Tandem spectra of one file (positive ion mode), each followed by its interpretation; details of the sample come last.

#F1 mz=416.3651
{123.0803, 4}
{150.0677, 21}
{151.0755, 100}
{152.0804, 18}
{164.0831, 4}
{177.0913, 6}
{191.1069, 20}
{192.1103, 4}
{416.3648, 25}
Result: Ranked ion formulas (unconfirmed): C24H51NO2P+ 0.23. It comes off at 548 s.

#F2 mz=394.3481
{134.0972, 15} = C9H12N+
{135.1004, 2}
{155.0082, 2}
{322.2473, 2}
{323.2635, 2}
{394.3467, 100} = C28H44N+ (precursor)
Result: Tentatively DODPA, CC(C)(C)CC(C)(C)c1ccc(Nc2ccc(C(C)(C)CC(C)(C)C)cc2)cc1 (C28H43N, [M+H]+). A better scan would help confirm this. It comes off at 524 s.
Ranked candidates for C28H43N [M+H]+: DODPA, CC(C)(C)CC(C)(C)c1ccc(Nc2ccc(C(C)(C)CC(C)(C)C)cc2)cc1 0.63; other 0.37

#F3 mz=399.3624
{95.0861, 6} = C7H11+
{97.0654, 55} = C6H9O+
{107.0861, 7} = C8H11+
{109.0650, 100} = C7H9O+
{109.1022, 7} = C8H13+
{110.0681, 6}
{121.1015, 6} = C9H13+
{123.0806, 14} = C8H11O+
{123.1173, 7} = C9H15+
{145.1023, 7} = C11H13+
{147.1177, 8} = C11H15+
{149.1336, 8} = C11H17+
{161.1335, 10} = C12H17+
{163.1131, 7}
{163.1490, 6} = C12H19+
{173.1320, 7} = C13H17+
{381.3540, 12}
{399.3623, 54} = C28H47O+ (precursor)
Result: Tentatively campest-4-en-3-one, CC(C)C(C)CCC(C)C1CCC2C3CCC4=CC(=O)CCC4(C)C3CCC12C (C28H46O, [M+H]+). Likely class: Steroids and steroid derivatives. It comes off at 559 s.
Ranked candidates for C28H46O [M+H]+: campest-4-en-3-one, CC(C)C(C)CCC(C)C1CCC2C3CCC4=CC(=O)CCC4(C)C3CCC12C 0.69; CCC(C)CCCC(C)C1CCC2C3CCC4=CC(=O)CCC4(C)C3CCC12C 0.03; other 0.28

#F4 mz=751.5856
{135.1167, 4}
{149.1323, 4} = C11H17+
{163.1481, 4} = C12H19+
{181.1224, 4}
{195.1376, 6} = C12H19O2+
{203.1787, 3}
{215.1818, 3}
{221.1543, 3}
{247.1688, 3}
{249.1833, 3}
{321.2576, 4} = C24H33+
{339.2682, 9} = C24H35O+
{357.2794, 100} = C24H37O2+
{358.2828, 29}
{359.2939, 24} = C24H39O2+
{360.2980, 6}
Result: Tentatively CC(CCC(=O)O)C1CCC2C3CCC4CC(OC(=O)CCC(C)C5CCC6C7CCC8CC(O)CCC8(C)C7CC(O)C56C)CCC4(C)C3CCC12C or a related isomer (C48H78O6, [M+H]+). Likely class: Steroids and steroid derivatives. It comes off at 514 s.
Ranked candidates for C48H78O6 [M+H]+: CC(CCC(=O)O)C1CCC2C3CCC4CC(OC(=O)CCC(C)C5CCC6C7CC(O)C8CC(O)CCC8(C)C7CCC56C)CCC4(C)C3CCC12C 0.12; CC(CCC(=O)OC1CCC2(C)C(CCC3C2CC(O)C2(C)C(C(C)CCC(=O)O)CCC32)C1)C1CCC2C3CCC4CC(O)CCC4(C)C3CCC12C 0.09; CC(CCC(=O)O)C1CCC2C3CCC4CC(OC(=O)CCC(C)C5CCC6C7CCC8CC(O)CCC8(C)C7CC(O)C56C)CCC4(C)C3CCC12C 0.08; CC(CCC(=O)OC1CCC2(C)C(C1)CC(O)C1C2CCC2(C)C(C(C)CCC(=O)O)CCC12)C1CCC2C3CCC4CC(O)CCC4(C)C3CCC12C (in silico) 0.06; CC(CCC(=O)O)C1CCC2C3CCC4CC(OC(=O)CCC(C)C5CCC6C7C(O)CC8CC(O)CCC8(C)C7CCC56C)CCC4(C)C3CCC12C 0.05; other 0.60

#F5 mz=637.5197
{135.1182, 6}
{147.1175, 10} = C11H15+
{149.1298, 4}
{161.1330, 6} = C12H17+
{163.1491, 4} = C12H19+
{175.1487, 4}
{195.1385, 7} = C12H19O2+
{201.1636, 6} = C15H21+
{215.1790, 5} = C16H23+
{229.1946, 4} = C17H25+
{243.2108, 6} = C18H27+
{247.1707, 4}
{261.1841, 10}
{355.2642, 14} = C24H35O2+
{356.2694, 5}
{357.2795, 100} = C24H37O2+
{358.2833, 27}
{359.2879, 4}
Result: Tentatively CCCCCC=CCC=CCCCCCCCC(=O)OC1CCC2(C)C(CCC3C2CC(O)C2(C)C(C(C)CCC(=O)O)CCC32)C1 or a related isomer (C42H70O5, [M+H-H2O]+). It comes off at 554 s.
Ranked candidates for C42H70O5 [M+H-H2O]+: CCCCCC=CCC=CCCCCCCCC(=O)OC1CCC2(C)C(CCC3C2CC(O)C2(C)C(C(C)CCC(=O)O)CCC32)C1 0.58; other 0.42

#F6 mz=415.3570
{109.1028, 5}
{119.0874, 7}
{121.1020, 7} = C9H13+
{123.0814, 10} = C8H11O+
{133.1012, 5} = C10H13+
{135.1140, 7}
{150.0682, 15} = C9H10O2+•
{151.0761, 100} = C9H11O2+
{152.0796, 13}
{153.0556, 33}
{159.1152, 7}
{163.0753, 6} = C10H11O2+
{177.0917, 30} = C11H13O2+
{191.1067, 26} = C12H15O2+
{193.0849, 5}
{205.1247, 14}
{215.1823, 7}
{413.3896, 6}
Result: Tentative composition C28H47O2+. It comes off at 522 s.
Ranked candidates for C28H46O2 [M+H]+: CC(C)=CCCC(C)CCCC(C)CCCC1(C)CCc2c(C)c(O)cc(C)c2O1 0.19; CC(C)=CCCC(C)CCCC(C)CCCC1(C)CCc2cc(O)c(C)c(C)c2O1 0.18; other 0.63

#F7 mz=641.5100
{106.0504, 19} = C3H8NO3+
{135.1158, 7}
{145.0612, 46} = C5H9N2O3+
{163.0717, 13} = C5H11N2O4+
{237.2221, 100} = C16H29O+
{238.2254, 18}
{266.2479, 51} = C17H32NO+
{267.2501, 9}
{294.2433, 64} = C18H32NO2+
{295.2466, 15}
{312.2538, 23} = C18H34NO3+
{330.2644, 10} = C18H36NO4+
{357.2799, 7}
{381.2748, 30} = C21H37N2O4+
{382.2774, 10}
{399.2851, 22} = C21H39N2O5+
{623.5033, 6}
{639.5396, 8}
Result: Likely formula C36H68N2O7 ([M+H]+, ion C36H69N2O7+). Likely class: Carboxylic acids and derivatives. It comes off at 542 s.
Ranked candidates for C36H68N2O7 [M+H]+: Topostin D (D640), CCCCCCCCCCCCCC(CC(=O)NCC(=O)NC(CO)C(=O)O)OC(=O)CCCCCCCCCCCC(C)C 0.21; CC(C)CCCCCCCCCCCC(=O)OC(CCCCCCCCCCC(C)C)CC(=O)NCC(=O)NC(CO)C(=O)O 0.20; NAGlySer 15:0/16:0, CCCCCCCCCCCCCCC(=O)OC(CCCCCCCC)CCCCCCC(=O)NCC(=O)NC(CO)C(=O)O 0.13; other 0.46

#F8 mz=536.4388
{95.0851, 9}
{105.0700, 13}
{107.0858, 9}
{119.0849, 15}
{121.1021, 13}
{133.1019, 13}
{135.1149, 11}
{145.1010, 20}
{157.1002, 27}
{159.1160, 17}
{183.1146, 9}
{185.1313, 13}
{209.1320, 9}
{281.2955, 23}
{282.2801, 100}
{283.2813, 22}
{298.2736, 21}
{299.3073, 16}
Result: Small ions: 145.1010 C11H13+, 133.1019 C10H13+, 107.0858 C8H11+, 105.0700 C8H9+, 95.0851 C7H11+. It comes off at 532 s.

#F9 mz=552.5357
{90.0912, 10} = C4H12NO+
{264.2675, 7}
{282.2790, 12} = C18H36NO+
{296.2950, 59} = C19H38NO+
{297.2997, 12}
{310.3108, 43} = C20H40NO+
{311.3142, 10}
{312.2903, 10} = C19H38NO2+
{313.2957, 4}
{314.3069, 14} = C19H40NO2+
{328.3216, 9} = C20H42NO2+
{550.6295, 100}
Result: Tentative composition C35H70NO3+. It comes off at 556 s.

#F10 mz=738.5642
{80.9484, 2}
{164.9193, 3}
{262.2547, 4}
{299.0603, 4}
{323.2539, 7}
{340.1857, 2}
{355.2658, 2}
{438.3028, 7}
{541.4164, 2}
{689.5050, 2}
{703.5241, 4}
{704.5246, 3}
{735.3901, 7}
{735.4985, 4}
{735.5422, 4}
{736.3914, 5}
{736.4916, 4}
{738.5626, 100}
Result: Tentative composition C44H77NNaO6+. Another ion of the same compound would help confirm this. It comes off at 524 s.

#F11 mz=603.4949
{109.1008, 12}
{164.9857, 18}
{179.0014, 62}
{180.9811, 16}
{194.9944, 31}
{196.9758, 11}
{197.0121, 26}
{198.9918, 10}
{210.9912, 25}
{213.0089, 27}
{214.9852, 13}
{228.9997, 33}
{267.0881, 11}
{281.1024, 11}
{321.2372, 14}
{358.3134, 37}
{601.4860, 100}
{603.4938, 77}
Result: Tentative composition C36H68NaO5+. A better scan would help confirm this. Some main peaks are unassigned, so the spectrum may be mixed. It comes off at 540 s.

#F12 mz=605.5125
{121.1018, 10} = C9H13+
{123.1171, 8} = C9H15+
{135.1163, 12} = C10H15+
{149.1323, 21} = C11H17+
{161.1329, 8} = C12H17+
{163.1484, 17} = C12H19+
{175.1479, 20} = C13H19+
{189.1648, 16} = C14H21+
{203.1805, 12} = C15H23+
{247.2430, 13} = C18H31+
{265.2523, 19} = C18H33O+
{283.2633, 17} = C18H35O2+
{285.2582, 100} = C21H33+
{286.2619, 22}
{323.2570, 11} = C18H36NaO3+
{602.4866, 9}
{603.4897, 8}
{605.5103, 34} = C36H70NaO5+ (precursor)
Result: Likely formula C36H70O5 ([M+Na]+, ion C36H70NaO5+). Likely class: Fatty Acyls. Another ion of the same compound would help confirm this. It comes off at 560 s.

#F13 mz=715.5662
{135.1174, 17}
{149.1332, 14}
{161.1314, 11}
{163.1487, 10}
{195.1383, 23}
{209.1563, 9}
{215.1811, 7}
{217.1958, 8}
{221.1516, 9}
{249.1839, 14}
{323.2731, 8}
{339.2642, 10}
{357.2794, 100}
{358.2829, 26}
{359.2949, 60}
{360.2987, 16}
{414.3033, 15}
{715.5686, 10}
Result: Small ions: 163.1487 C12H19+, 149.1332 C11H17+, 135.1174 C10H15+. It comes off at 517 s.

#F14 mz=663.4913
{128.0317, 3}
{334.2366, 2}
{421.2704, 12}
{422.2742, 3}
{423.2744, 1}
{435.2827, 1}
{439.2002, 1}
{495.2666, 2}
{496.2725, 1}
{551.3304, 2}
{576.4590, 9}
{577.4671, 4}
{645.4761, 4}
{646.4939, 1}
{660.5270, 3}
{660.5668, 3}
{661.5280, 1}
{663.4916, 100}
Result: Ion formula C36H68N2NaO7+; adduct and structure open. A better scan would help confirm this. It comes off at 543 s.

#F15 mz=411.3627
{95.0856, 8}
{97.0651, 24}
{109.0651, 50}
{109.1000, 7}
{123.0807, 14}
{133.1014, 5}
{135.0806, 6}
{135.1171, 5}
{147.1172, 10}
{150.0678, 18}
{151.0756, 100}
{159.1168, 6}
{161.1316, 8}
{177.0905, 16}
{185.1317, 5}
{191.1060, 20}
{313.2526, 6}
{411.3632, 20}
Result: Small ions: 159.1168 C12H15+, 147.1172 C11H15+, 135.1171 C10H15+, 135.0806 C9H11O+, 133.1014 C10H13+, 123.0807 C8H11O+, 109.0651 C7H9O+, 97.0651 C6H9O+, 95.0856 C7H11+. It comes off at 548 s.

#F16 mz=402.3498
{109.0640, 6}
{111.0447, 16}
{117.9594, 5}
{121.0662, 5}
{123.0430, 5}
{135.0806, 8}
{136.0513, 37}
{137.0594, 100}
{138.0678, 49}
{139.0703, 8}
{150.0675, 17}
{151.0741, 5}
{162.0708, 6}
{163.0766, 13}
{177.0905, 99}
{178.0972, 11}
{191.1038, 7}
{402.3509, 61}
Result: Small ions: 135.0806 C9H11O+, 111.0447 C6H7O2+. Ranked ion formulas (unconfirmed): C23H49NO2P+ 0.15. It comes off at 531 s.

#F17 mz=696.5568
{76.0394, 4} = C2H6NO2+
{147.1168, 8} = C11H15+
{149.1323, 5} = C11H17+
{158.0810, 13} = C7H12NO3+
{199.1503, 4}
{201.1636, 17} = C15H21+
{215.1795, 13} = C16H23+
{216.1847, 4}
{252.1609, 4}
{318.2126, 4}
{321.2585, 15} = C24H33+
{339.2686, 34} = C24H35O+
{340.2756, 7}
{414.3008, 100} = C26H40NO3+
{415.3029, 27}
{416.3082, 5}
{552.5300, 6}
{694.5783, 4}
Result: Tentative composition C44H74NO5+. It comes off at 550 s.

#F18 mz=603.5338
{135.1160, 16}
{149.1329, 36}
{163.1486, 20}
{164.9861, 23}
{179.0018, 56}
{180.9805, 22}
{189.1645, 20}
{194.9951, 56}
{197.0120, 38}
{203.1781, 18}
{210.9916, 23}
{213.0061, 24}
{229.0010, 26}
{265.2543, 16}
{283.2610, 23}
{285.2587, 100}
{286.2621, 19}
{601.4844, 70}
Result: Tentative composition C39H71O4+. Some main peaks are unassigned, so the spectrum may be mixed. It comes off at 561 s.

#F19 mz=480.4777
{81.0696, 20} = C6H9+
{83.0850, 12} = C6H11+
{95.0856, 27} = C7H11+
{96.0883, 8}
{97.1007, 16} = C7H13+
{109.1006, 25} = C8H13+
{111.1160, 9} = C8H15+
{137.1317, 8} = C10H17+
{156.1768, 5}
{238.2527, 100} = C16H32N+
{239.2561, 20}
{242.2468, 49}
{256.2635, 42} = C16H34NO+
{257.2694, 11}
{282.2791, 6} = C18H36NO+
{462.4698, 34}
{463.4673, 18}
{480.4774, 14} = C31H62NO2+ (precursor)
Result: Tentatively the lipid Cer 31:0;O2 (C31H63NO3, [M+H-H2O]+). It comes off at 552 s.

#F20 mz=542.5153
{238.2532, 15} = C16H32N+
{240.2708, 16}
{252.2684, 35} = C17H34N+
{256.2615, 20}
{270.2796, 75} = C17H36NO+
{271.2832, 25}
{282.2803, 14} = C18H36NO+
{283.2808, 11}
{287.1968, 85}
{288.1994, 16}
{312.2926, 9}
{488.4799, 10}
{502.4040, 27}
{506.4930, 52} = C33H64NO2+ (2 H2O lost)
{507.4940, 19}
{524.5052, 100} = C33H66NO3+ (H2O lost)
{525.5062, 36}
{542.5173, 10} = C33H68NO4+ (precursor)
Result: Likely formula C33H67NO4 ([M+H]+, ion C33H68NO4+). Likely class: Sphingolipids. A better scan would help confirm this. It comes off at 528 s.

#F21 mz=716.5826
{76.0403, 4}
{135.1175, 4} = C10H15+
{149.1319, 5} = C11H17+
{158.0821, 5} = C7H12NO3+
{177.1283, 4}
{177.1641, 3}
{187.1480, 3}
{323.2739, 29} = C24H35+
{324.2766, 6}
{341.2842, 36} = C24H37O+
{342.2864, 11}
{416.3158, 100} = C26H42NO3+
{417.3200, 30}
{418.3245, 5}
Result: Likely formula C44H77NO6 ([M+H]+, ion C44H78NO6+). Likely class: Steroids and steroid derivatives. It comes off at 523 s.
Ranked candidates for C44H77NO6 [M+H]+: CCCCCCC(O)CCCCCCCCCCC(=O)OC1CCC2(C)C(CCC3C2CCC2(C)C(C(C)CCC(=O)NCC(=O)O)CCC32)C1 (in silico) 0.17; other 0.83

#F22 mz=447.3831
{95.0867, 4}
{107.0857, 8} = C8H11+
{135.0807, 42} = C9H11O+
{136.0851, 4}
{137.0959, 4}
{139.0748, 10} = C8H11O2+
{153.0921, 5} = C9H13O2+
{163.0755, 31} = C10H11O2+
{163.1111, 5} = C11H15O+
{164.0802, 5}
{165.0912, 100} = C10H13O2+
{166.0953, 17}
{177.0928, 5}
{181.0861, 10} = C10H13O3+
{191.1060, 9} = C12H15O2+
{205.1232, 8} = C13H17O2+
{429.3734, 17} = C29H49O2+ (H2O lost)
{430.3775, 4}
Result: Likely formula C29H50O3 ([M+H]+, ion C29H51O3+). Likely class: Prenol lipids. It comes off at 553 s.
Ranked candidates for C29H50O3 [M+H]+: Tocopherylquinone, CC1=C(C)C(=O)C(CCC(C)(O)CCCC(C)CCCC(C)CCCC(C)C)=C(C)C1=O 0.50; CC1=C(C)C(=O)C2(CCC(C)CCCC(C)CCCC(C)CCCC(C)C)OC2(C)C1=O 0.06; CC1=C(C)C2=C(CCC(C)(CCCC(C)CCCC(C)CCCC(C)C)O2)C(C)(O)C1=O 0.06; Cc1c(O)c(C)c2c(c1CO)OC(C)(CCCC(C)CCCC(C)CCCC(C)C)CC2 0.05; CC1=C(C)C(C)(O)C(=O)C2=C1OC(C)(CCCC(C)CCCC(C)CCCC(C)C)CC2 0.04; other 0.29

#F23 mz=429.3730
{135.0811, 5} = C9H11O+
{137.0966, 6} = C9H13O+
{139.0754, 4} = C8H11O2+
{149.0962, 24} = C10H13O+
{151.0755, 5} = C9H11O2+
{163.1122, 17} = C11H15O+
{165.0913, 100} = C10H13O2+
{166.0947, 13}
{175.1113, 8} = C12H15O+
{177.0908, 27} = C11H13O2+
{177.1266, 4} = C12H17O+
{178.0946, 4}
{179.1064, 13} = C11H15O2+
{191.1064, 22} = C12H15O2+
{201.1286, 4} = C14H17O+
{205.1210, 20}
{219.1386, 11} = C14H19O2+
{429.3722, 22} = C29H49O2+ (precursor)
Result: Likely formula C29H48O2 ([M+H]+, ion C29H49O2+). Likely class: Prenol lipids. It comes off at 526 s.
Ranked candidates for C29H48O2 [M+H]+: C=C(C)CCCC(C)CCCC(C)CCCC1(C)CCc2c(C)c(O)c(C)c(C)c2O1 0.30; C=C(C)C(CCC(C)CCCC(C)C)CCC1(C)CCc2c(C)c(O)c(C)c(C)c2O1 0.03; other 0.67

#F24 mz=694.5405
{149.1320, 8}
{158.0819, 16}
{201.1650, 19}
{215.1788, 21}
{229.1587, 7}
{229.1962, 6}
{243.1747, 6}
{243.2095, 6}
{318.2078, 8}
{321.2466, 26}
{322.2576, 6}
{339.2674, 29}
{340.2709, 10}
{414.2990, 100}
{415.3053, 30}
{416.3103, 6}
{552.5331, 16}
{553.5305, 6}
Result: Tentative composition C44H72NO5+. It comes off at 521 s.

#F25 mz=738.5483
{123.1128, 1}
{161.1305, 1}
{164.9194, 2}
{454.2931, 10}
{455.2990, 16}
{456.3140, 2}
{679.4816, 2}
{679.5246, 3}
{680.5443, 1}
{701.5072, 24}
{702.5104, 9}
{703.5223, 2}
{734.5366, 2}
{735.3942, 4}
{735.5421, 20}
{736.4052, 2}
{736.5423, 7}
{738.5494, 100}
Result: Ion formula C40H77NNaO9+; adduct and structure open. Another ion of the same compound would help confirm this. It comes off at 513 s.
